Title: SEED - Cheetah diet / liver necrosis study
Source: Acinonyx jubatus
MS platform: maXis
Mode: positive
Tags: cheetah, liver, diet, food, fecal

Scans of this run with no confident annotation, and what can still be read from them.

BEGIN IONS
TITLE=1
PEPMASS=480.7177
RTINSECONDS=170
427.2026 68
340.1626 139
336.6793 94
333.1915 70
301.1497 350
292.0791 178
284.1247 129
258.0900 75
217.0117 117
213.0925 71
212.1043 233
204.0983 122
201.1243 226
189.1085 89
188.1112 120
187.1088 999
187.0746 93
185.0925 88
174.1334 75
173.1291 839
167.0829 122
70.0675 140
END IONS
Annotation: No annotation.

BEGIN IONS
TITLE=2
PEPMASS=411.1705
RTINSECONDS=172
247.0742 96 C12H11N2O4+
245.0930 99
230.0538 65
218.1036 54
217.0978 220 C12H13N2O2+
205.0672 146 C15H9O+
182.0442 51
176.0970 55
175.0882 127 C10H11N2O+
173.1284 67
150.0623 73
133.0334 50 C5H9O2S+
130.0881 50
121.0844 72
120.0821 999 C8H10N+
116.0720 84 C5H10NO2+
110.0711 51 C5H8N3+
104.0532 74 C4H10NS+
103.0583 55 C5H11S+
87.0559 49 C3H7N2O+
86.0975 89 C5H12N+
END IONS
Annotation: Tentatively Phe-Asn-Met, CSCCC(NC(=O)C(CC(N)=O)NC(=O)C(N)Cc1ccccc1)C(=O)O or a related isomer (C18H26N4O5S, [M+H]+). (p = 0.67).
Candidates for C18H26N4O5S [M+H]+, with the chance of each: Phe-Asn-Met, CSCCC(NC(=O)C(CC(N)=O)NC(=O)C(N)Cc1ccccc1)C(=O)O, p=67% | not listed, p=33%

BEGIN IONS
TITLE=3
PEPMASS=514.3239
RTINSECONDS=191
311.2158 50
215.1403 103 C10H19N2O3+
197.1290 178 C10H17N2O2+
189.1237 54 C8H17N2O3+
188.1124 119
187.1475 192
187.1086 999 C8H15N2O3+
136.0750 70
129.1031 93 C6H13N2O+
120.0796 50
86.0984 195
END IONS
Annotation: Tentative composition C24H44N5O7+. (p = 0.67)

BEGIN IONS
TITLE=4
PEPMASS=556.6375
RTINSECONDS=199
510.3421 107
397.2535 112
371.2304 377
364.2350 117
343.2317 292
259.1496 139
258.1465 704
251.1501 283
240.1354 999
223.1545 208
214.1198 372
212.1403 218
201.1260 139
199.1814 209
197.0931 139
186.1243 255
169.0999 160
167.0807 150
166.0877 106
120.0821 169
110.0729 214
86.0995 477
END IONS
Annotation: Small ions: 120.0821 C8H10N+. Possible markers: 120.0821 (phenylalanine immonium).

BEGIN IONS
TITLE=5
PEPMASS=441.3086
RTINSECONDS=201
267.1083 78
249.0969 51
227.1785 68
221.1040 44 C10H13N4O2+
217.1554 48 C10H21N2O3+
216.1420 176
215.1395 999 C10H19N2O3+
209.1383 82
199.1813 128 C11H23N2O+
188.1504 49
187.1461 221 C9H19N2O2+
185.1668 54 C10H21N2O+
185.1329 58 C14H17+
178.1314 55
164.0806 44
131.1184 44 C6H15N2O+
120.0826 65
110.0725 125 C5H8N3+
101.0738 43
95.0583 47
86.0976 168 C5H12N+
70.0676 85
END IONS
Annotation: C22H41N4O5+; most likely C22H40N4O5 as [M+H]+. No structure assigned. This scan alone may not settle the call. (p = 0.82)

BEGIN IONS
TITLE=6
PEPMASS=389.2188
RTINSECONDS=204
205.0971 80
189.0756 121
188.0711 999 C11H10NO2+
159.0922 190 C10H11N2+
157.1367 310
146.0615 364 C9H8NO+
144.0804 91
129.0554 56 C6H9O3+
120.0838 51
86.0985 189
END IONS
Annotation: Tentatively CC(C)CC(NC(=O)C(C)N)C(=O)NC(Cc1c[nH]c2ccccc12)C(=O)O or a related isomer (C20H28N4O4, [M+H]+). Class: Polypeptides. (p = 0.53).
Candidates for C20H28N4O4 [M+H]+, with the chance of each: CC(C)CC(NC(=O)C(C)N)C(=O)NC(Cc1c[nH]c2ccccc12)C(=O)O, p=31% | CCC(C)C(NC(=O)C(C)N)C(=O)NC(Cc1c[nH]c2ccccc12)C(=O)O, p=4% | not listed, p=65%

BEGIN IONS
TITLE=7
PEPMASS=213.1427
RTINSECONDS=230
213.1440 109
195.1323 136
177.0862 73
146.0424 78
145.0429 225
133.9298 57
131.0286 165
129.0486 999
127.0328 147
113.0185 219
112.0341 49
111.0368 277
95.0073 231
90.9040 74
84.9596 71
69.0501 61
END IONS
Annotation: Neutral losses: H2O to 195.1323. Formula candidates: C11H21N2S+ (35% of fragment height).

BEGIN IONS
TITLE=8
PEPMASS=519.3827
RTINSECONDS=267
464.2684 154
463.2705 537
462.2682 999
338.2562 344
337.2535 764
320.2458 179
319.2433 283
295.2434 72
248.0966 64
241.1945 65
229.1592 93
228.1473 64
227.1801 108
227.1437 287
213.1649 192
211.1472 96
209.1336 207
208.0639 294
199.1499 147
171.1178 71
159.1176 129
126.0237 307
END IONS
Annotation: Small ions: 171.1178 C13H15+, 159.1176 C12H15+.

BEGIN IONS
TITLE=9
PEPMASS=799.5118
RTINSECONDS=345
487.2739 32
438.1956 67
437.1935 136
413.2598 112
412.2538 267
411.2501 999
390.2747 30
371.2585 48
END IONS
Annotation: Tentative composition C48H72NaO8+. This ion alone may not settle the call.

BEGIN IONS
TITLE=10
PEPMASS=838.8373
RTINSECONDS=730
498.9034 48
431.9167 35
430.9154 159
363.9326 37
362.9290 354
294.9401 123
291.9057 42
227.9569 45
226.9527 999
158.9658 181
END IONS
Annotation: Probably not a sample metabolite as such: salt cluster ion, C12H8O20F6Na11+. (p = 0.89)

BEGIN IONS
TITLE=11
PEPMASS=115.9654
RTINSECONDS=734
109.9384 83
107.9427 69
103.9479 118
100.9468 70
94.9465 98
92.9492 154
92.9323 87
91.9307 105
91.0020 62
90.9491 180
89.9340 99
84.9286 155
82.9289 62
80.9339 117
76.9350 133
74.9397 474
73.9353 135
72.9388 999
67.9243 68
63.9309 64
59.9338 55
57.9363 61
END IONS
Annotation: Likely inorganic or metal-containing ion. (p = 0.80)

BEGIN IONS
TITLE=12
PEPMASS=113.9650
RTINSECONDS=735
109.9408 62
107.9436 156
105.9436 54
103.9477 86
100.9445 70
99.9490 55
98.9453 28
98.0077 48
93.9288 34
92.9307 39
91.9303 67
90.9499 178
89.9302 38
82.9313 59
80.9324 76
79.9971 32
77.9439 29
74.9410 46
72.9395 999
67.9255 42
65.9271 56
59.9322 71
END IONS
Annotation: Likely inorganic or metal-containing ion. (p = 0.80)
